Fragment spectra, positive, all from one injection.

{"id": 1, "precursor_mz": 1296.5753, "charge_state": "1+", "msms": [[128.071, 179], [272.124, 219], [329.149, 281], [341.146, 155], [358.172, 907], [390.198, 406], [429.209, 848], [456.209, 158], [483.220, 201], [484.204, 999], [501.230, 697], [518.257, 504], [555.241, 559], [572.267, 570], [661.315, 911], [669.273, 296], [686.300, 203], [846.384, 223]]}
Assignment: Fragments with one fitting formula: 128.071 C6H10NO2+. Formula: undetermined. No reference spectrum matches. tR 372 s.

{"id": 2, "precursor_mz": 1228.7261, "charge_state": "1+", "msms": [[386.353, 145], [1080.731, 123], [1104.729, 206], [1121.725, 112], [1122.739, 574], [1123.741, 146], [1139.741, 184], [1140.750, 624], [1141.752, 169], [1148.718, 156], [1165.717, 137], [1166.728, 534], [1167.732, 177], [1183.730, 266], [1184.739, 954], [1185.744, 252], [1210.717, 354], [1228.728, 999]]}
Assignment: Mass differences fit H2O to 1210.717, CO2 to 1184.739. C62H106N3O21+; most likely C62H105N3O21 as [M+H]+. No structure assigned. This scan alone may not settle the call. tR 374 s.
Possible structures for C62H105N3O21 [M+H]+ (probability): 19-O-malonylniphimycin, CNC(=N)NCCCC=CCCCC(C)CC(C)C1OC(=O)C(C)C(O)C=CC(C)C(O)CC(O)C(C)C(O)CCC(C)C(O)CC2(O)OC(CC(OC(=O)CC(=O)O)CC(O)CC(O)C(C)C(O)C=CC=CC1C)CC(OC(=O)CC(=O)O)C2O, p=0.11; Niphimycin D, CN=C(N)NCCCC=CCCCC(C)CC(C)C1OC(=O)C(C)C(O)C=CC(C)C(O)CC(O)C(C)C(O)CCC(C)C(O)CC2(O)OC(CC(O)CC(OC(=O)CC(=O)O)CC(O)C(C)C(O)C=CC=CC1C)CC(OC(=O)CC(=O)O)C2O, p=0.06; Niphimycin E, CNC(=N)NCCCC=CCCCC(C)CC(C)C1OC(=O)C(C)C(O)C=CC(C)C(O)CC(O)C(C)C(O)CCC(C)C(OC(=O)CC(=O)O)CC2(O)OC(CC(OC(=O)CC(=O)O)CC(O)CC(O)C(C)C(O)C=CC=CC1C)CC(O)C2O, p=0.03; none of these, p=0.80

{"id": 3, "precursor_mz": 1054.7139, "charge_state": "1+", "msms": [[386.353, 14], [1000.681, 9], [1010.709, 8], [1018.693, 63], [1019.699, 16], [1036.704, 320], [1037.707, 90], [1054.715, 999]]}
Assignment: Mass differences fit H2O to 1036.704, 2 H2O to 1018.693. Formula: undetermined. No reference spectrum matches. tR 375 s.

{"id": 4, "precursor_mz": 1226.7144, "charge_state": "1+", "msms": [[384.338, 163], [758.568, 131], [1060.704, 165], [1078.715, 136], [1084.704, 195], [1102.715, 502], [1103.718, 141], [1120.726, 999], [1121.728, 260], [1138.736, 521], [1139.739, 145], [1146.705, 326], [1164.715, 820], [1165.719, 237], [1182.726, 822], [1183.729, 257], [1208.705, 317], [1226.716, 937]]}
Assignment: Mass differences fit H2O to 1208.705, CO2 to 1182.726. Formula: undetermined. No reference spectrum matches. tR 376 s.

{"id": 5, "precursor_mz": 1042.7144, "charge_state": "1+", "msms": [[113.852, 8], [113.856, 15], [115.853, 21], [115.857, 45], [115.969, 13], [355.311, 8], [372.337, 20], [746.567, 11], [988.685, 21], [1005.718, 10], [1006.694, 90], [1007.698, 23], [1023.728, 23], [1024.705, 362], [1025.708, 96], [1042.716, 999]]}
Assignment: Mass differences fit H2O to 1024.705, 2 H2O to 1006.694. Formula: undetermined. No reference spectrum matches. tR 377 s.

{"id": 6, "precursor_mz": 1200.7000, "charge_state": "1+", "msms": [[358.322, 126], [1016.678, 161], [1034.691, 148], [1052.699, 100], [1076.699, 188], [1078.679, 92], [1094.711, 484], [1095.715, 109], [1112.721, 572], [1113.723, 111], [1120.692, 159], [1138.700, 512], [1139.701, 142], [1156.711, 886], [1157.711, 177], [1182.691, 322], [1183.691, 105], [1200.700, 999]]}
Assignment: Mass differences fit H2O to 1182.691, CO2 to 1156.711. Main product ions: 1182.691 C60H100N3O20+, 1156.711 C59H102N3O19+, 1138.700 C59H100N3O18+, 1112.721 C58H102N3O17+, 1094.711 C58H100N3O16+, 1076.699 C58H98N3O15+. Tentative composition C60H102N3O21+. tR 377 s.

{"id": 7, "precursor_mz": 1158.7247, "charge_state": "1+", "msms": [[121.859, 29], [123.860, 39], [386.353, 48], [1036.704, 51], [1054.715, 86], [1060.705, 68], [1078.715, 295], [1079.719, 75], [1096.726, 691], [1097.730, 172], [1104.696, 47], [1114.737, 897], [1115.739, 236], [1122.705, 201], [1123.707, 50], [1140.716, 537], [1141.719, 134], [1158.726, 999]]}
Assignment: Mass differences fit H2O to 1140.716, 2 H2O to 1122.705, CO2 to 1114.737. Formula: undetermined. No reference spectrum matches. tR 378 s.

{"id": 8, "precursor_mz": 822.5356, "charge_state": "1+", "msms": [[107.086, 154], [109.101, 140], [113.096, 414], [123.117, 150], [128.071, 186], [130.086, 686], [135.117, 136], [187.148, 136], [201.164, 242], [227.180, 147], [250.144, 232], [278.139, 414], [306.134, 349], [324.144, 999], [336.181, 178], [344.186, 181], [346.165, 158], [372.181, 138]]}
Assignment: Assigned ions: 324.144 C16H22NO6+, 130.086 C6H12NO2+, 113.096 C7H13O+. Tentative composition C45H76NO12+. tR 379 s.
Possible structures for C45H75NO12 [M+H]+ (probability): Meridamycin, CCC1=CCC(C(C)=CC(C)C(C)O)OC(=O)C2CCCCN2C(=O)C(=O)C2(O)OC(CCC2C)CC(O)C(C)C(O)CC(O)CC(O)C(C)=CC(C)CC(C)C1O, p=0.16; none of these, p=0.84

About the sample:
MS platform: Q Exactive
Run type: pooled QC
Method: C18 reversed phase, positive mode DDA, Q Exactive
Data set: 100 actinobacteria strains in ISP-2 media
